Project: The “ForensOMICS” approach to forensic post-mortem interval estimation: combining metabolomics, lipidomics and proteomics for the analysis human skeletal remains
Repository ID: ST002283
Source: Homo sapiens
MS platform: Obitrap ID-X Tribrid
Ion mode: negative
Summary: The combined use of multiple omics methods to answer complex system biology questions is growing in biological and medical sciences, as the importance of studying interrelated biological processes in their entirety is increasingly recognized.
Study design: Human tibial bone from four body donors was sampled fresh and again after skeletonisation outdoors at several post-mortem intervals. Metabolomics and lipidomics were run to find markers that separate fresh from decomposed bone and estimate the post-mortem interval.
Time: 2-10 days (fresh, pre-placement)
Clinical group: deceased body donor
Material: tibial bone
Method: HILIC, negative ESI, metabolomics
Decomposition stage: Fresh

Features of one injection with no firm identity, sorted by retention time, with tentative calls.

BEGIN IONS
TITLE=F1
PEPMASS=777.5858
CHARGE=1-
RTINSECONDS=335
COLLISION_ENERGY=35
777.5848 999 precursor
650.1314 62
642.2899 60
541.3747 64
539.3567 158 C30H51O8-
499.3618 298 C28H51O7-
406.6956 60
359.7038 57
331.0941 52
295.2264 269 C18H31O3-
281.2467 100 C18H33O2-
264.7248 57
261.1330 121 C12H21O6-
255.2313 242 C16H31O2-
253.2160 108 C16H29O2-
243.1220 78 C12H19O5-
187.0965 157 C9H15O4-
184.0580 55
178.1809 50
141.0910 48 C8H13O2-
141.0549 70 C7H9O3-
128.1400 42
125.0964 357 C8H13O-
98.9572 28
89.8831 27
END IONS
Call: Best ion formula, uncertain: C46H81O9-.

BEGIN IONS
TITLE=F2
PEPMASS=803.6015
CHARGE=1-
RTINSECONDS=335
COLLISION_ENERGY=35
803.6009 999 precursor
759.2571 64
539.3575 209 C30H51O8-
525.3781 217 C30H53O7-
415.7243 66
387.7320 78
383.2829 68
296.2921 64
295.2267 287 C18H31O3-
281.2470 287 C18H33O2-
274.9579 66
261.1324 65 C12H21O6-
246.9603 61
187.0965 190 C9H15O4-
184.1328 58
156.2014 49
146.9968 48
141.1328 54
135.9780 61
129.1178 43
125.0964 372 C8H13O-
END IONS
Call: Best ion formula, uncertain: C48H83O9-.

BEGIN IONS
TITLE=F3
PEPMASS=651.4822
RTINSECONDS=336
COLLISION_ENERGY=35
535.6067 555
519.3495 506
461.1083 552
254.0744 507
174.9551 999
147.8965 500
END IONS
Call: Best ion formula, uncertain: C38H67O8-. A better scan would help confirm this. Much of the strong signal is not assigned to this ion.

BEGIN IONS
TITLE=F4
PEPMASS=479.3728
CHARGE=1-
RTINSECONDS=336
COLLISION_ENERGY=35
479.3731 597 precursor
448.1906 135
435.3827 359 C28H51O3- (loss of CO2)
405.7247 134
389.4233 126
337.7656 139
165.0914 999 C10H13O2-
153.0447 129
140.9728 120
109.0734 144
108.0211 449 C6H4O2-•
70.9061 112
END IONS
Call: Best ion formula, uncertain: C29H51O5-. May be an in-source fragment. Estimated probability 0.62.

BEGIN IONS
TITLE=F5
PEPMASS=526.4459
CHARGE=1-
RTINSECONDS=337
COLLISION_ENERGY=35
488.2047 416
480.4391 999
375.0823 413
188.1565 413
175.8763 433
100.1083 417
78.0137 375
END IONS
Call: Best ion formula, uncertain: C31H60NO5-. Much of the strong signal is not assigned to this ion.

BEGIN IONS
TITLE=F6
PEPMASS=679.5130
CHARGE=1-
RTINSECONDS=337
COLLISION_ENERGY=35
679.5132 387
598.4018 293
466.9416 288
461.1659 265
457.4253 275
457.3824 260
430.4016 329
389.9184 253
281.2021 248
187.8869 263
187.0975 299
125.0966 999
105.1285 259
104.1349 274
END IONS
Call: Best ion formula, uncertain: C40H71O8-.

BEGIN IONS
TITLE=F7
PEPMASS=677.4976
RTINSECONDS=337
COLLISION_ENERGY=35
677.4991 372 precursor
454.0795 136
404.6870 123
334.2283 124 C24H30O-•
313.8889 132
186.0524 125 C8H10O5-•
154.9222 130
113.0238 999 C5H5O3-
103.8488 136
END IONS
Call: Best ion formula, uncertain: C40H69O8-. Estimated probability 0.70.

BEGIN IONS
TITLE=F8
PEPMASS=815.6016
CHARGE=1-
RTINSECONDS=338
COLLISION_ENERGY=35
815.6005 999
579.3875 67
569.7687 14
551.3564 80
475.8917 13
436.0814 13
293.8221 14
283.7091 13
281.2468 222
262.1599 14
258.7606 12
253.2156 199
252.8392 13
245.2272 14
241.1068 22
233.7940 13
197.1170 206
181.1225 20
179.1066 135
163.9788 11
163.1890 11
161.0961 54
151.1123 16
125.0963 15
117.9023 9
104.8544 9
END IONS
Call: No formula scored well. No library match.

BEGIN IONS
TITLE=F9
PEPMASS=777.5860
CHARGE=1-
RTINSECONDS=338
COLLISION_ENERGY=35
777.5833 999 precursor
563.2333 86
539.3568 156 C30H51O8-
499.3620 228 C28H51O7-
389.8649 80
317.7719 99
295.2259 100 C18H31O3-
281.2468 141 C18H33O2-
280.7547 114
261.1341 96
256.7728 82
255.2313 283 C16H31O2-
253.2149 109
226.2112 86
187.0968 116 C9H15O4-
141.0550 155 C7H9O3-
136.8271 63
127.9180 57
125.0963 263 C8H13O-
114.9524 49
97.0652 63 C6H9O-
END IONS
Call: Best ion formula, uncertain: C46H81O9-.

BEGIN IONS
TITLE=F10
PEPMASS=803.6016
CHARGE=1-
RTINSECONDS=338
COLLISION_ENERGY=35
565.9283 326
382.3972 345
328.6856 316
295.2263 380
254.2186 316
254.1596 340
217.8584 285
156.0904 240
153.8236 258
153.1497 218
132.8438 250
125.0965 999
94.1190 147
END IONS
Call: The ion is C48H83O9-. A better scan would help confirm this. Much of the strong signal is not assigned to this ion.

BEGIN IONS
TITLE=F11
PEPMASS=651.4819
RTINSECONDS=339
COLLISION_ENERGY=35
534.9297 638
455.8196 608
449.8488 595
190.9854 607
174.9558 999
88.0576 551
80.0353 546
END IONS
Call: Best ion formula, uncertain: C38H67O8-. A better scan would help confirm this. Much of the strong signal is not assigned to this ion.

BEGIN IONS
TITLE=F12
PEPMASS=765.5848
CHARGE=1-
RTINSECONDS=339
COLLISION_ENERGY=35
765.5850 999 precursor
719.3751 71
629.5239 121
629.3192 39
555.3862 45 C31H55O8-
527.3583 55
476.5182 45
387.8147 43
335.7921 38
311.3793 37
281.2466 99 C18H33O2-
255.2320 69 C16H31O2-
253.8401 39
253.2162 68 C16H29O2-
235.0352 36
227.2005 120 C14H27O2-
199.0964 54 C10H15O4-
158.9747 90
155.1069 241 C9H15O2-
100.9330 76
96.0102 22
END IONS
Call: Best ion formula, uncertain: C45H81O9-.

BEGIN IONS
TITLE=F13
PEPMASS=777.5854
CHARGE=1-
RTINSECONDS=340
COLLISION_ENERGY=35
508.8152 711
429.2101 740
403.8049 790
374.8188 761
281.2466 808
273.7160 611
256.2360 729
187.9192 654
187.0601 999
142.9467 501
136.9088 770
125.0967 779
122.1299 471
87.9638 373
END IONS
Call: The ion is C46H81O9-. A better scan would help confirm this. Much of the strong signal is not assigned to this ion.

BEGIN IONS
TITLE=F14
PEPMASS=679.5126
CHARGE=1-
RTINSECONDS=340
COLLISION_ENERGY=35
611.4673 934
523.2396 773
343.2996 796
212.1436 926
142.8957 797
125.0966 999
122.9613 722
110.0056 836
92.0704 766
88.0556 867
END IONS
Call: Best ion formula, uncertain: C40H71O8-.

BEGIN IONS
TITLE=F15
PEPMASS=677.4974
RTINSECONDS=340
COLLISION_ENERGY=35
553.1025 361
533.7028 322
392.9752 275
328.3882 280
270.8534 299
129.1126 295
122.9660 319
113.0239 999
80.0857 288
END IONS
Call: Best ion formula, uncertain: C40H69O8-. Much of the strong signal is not assigned to this ion.

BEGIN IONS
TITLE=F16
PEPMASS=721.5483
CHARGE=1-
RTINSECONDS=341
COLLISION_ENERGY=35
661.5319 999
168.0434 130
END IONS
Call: Best ion formula, uncertain: C38H78N2O8P-.

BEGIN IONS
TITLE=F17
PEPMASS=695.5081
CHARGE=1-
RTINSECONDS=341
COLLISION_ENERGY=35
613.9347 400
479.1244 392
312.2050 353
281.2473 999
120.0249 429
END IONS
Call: Best ion formula, uncertain: C40H71O9-. Much of the strong signal is not assigned to this ion.

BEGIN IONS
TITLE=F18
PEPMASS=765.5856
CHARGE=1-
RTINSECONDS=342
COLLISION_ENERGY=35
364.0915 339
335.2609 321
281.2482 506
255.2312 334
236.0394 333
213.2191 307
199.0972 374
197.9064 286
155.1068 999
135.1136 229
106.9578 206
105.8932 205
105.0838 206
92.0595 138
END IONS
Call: Best ion formula, uncertain: C45H81O9-. A better scan would help confirm this.

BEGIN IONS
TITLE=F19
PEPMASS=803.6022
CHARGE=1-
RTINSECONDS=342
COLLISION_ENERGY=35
803.6001 999 precursor
743.8454 110
539.3563 286 C30H51O8-
525.3787 326
506.8427 103
295.2260 240 C18H31O3-
281.2470 381 C18H33O2-
268.9672 102
261.1324 91 C12H21O6-
255.2047 85
187.0966 129 C9H15O4-
185.0472 83
179.1972 76
157.9988 83
125.0965 346 C8H13O-
122.0865 65
END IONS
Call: Best ion formula, uncertain: C48H83O9-.
